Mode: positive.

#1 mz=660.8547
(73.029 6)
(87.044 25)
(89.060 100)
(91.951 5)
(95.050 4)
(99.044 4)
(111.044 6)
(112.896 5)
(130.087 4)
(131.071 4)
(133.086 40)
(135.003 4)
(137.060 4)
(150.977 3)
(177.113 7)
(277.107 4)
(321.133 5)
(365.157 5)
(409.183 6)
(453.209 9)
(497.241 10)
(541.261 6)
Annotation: Small ions: 89.060 C4H9O2+, 87.044 C4H7O2+, 73.029 C3H5O2+. RT 1.3 min. Energy setting: 27.5.

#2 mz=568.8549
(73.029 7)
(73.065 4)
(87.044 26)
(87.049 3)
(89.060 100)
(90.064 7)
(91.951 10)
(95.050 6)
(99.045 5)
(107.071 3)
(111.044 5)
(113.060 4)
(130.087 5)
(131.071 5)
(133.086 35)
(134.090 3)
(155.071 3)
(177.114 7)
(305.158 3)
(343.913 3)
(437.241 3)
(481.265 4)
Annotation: Small ions: 89.060 C4H9O2+, 87.044 C4H7O2+, 73.029 C3H5O2+. RT 1.2 min. Energy setting: 27.5.

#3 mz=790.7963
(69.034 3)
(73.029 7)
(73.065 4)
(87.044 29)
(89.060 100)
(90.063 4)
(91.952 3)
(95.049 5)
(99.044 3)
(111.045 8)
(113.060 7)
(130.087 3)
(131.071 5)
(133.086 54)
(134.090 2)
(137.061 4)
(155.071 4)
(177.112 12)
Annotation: Small ions: 89.060 C4H9O2+, 87.044 C4H7O2+, 73.029 C3H5O2+. RT 1.2 min. Energy setting: 27.5.

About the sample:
MS platform: Thermo Q Exactive Orbitrap
Sample: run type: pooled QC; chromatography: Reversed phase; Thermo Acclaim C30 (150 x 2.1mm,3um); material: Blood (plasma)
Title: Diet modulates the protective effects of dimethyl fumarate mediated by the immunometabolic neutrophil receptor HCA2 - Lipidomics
